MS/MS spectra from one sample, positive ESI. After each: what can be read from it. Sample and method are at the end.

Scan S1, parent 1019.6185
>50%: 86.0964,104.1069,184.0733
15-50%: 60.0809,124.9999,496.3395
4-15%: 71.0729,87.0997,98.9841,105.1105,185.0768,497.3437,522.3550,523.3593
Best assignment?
By mass alone: 104.1069 C5H14NO+, 86.0964 C5H12N+, 60.0809 C3H10N+. Commonly read as 104.1069 (choline), though other structures fit. No confident formula. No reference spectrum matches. Observed at 455 s.

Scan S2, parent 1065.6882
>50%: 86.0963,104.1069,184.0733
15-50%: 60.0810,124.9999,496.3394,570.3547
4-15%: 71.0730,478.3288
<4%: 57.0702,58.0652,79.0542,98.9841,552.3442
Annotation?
Probably LPC 18:1, C26H52NO7P, as [2M+Na]+. This ion alone may not settle the call. Confidence 0.87. Observed at 455 s.
Assigned peaks: m/z 60.0810 C3H10N+; m/z 86.0963 C5H12N+; m/z 104.1069 C5H14NO+

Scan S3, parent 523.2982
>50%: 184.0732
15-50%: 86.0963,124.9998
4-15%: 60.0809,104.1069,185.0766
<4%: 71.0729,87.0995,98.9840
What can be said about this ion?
By mass alone: 86.0963 C5H12N+, 60.0809 C3H10N+. Tentative formulas, best first: C25H44N2NaO8+, score 0.40. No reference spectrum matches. Observed at 455 s.

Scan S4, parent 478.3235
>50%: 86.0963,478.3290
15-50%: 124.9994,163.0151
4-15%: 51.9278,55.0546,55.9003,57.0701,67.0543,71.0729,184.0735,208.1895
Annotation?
By mass alone: 86.0963 C5H12N+, 67.0543 C5H7+, 57.0701 C4H9+, 55.0546 C4H7+. No confident formula. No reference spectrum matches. Observed at 455 s.

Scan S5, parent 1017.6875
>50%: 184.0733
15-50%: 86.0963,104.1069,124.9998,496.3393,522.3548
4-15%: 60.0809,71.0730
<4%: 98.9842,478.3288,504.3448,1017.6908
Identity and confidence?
Ion formula probably C48H104N2NaO14P2+. This ion alone may not settle the call. Confidence 0.65. Observed at 456 s.
Assigned peaks: m/z 60.0809 C3H10N+; m/z 86.0963 C5H12N+; m/z 104.1069 C5H14NO+; m/z 1017.6908 C48H104N2NaO14P2+ (precursor)

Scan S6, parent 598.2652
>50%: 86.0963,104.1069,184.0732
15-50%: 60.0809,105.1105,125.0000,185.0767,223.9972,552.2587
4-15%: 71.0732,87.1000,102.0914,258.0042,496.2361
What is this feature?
Precursor loses CH2O2 to 552.2587. By mass alone: 104.1069 C5H14NO+, 102.0914 C5H12NO+, 86.0963 C5H12N+, 60.0809 C3H10N+. Commonly read as 104.1069 (choline), though other structures fit. No confident formula. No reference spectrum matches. Observed at 459 s.

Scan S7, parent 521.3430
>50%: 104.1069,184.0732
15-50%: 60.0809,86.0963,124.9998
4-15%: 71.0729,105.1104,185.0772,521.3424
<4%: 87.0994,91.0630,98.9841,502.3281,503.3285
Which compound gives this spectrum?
Probably LPC 18:2, C26H51NO7P, as [M]+. What was isolated is the M+1 isotope of that ion. Confidence 0.78. Observed at 460 s.

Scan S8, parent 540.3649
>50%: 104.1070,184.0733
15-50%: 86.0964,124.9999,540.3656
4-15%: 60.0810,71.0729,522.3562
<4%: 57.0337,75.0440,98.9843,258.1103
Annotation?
C26H55NO8P+; most likely C26H54NO8P as [M+H]+. No structure assigned. Confidence 0.95. Observed at 462 s.
Assigned peaks: m/z 60.0810 C3H10N+; m/z 86.0964 C5H12N+; m/z 104.1070 C5H14NO+; m/z 124.9999 C2H6O4P+; m/z 184.0733 C5H15NO4P+; m/z 522.3562 C26H53NO7P+ (loss of H2O); m/z 540.3656 C26H55NO8P+ (precursor)

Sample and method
Sample origin: Mus musculus
Mass spectrometer: Q Exactive
Extract: 70% methanol
Material: blood serum
Data set: BAAT knockout mouse metabolome
Tags: Mouse, bile acid, BAAT
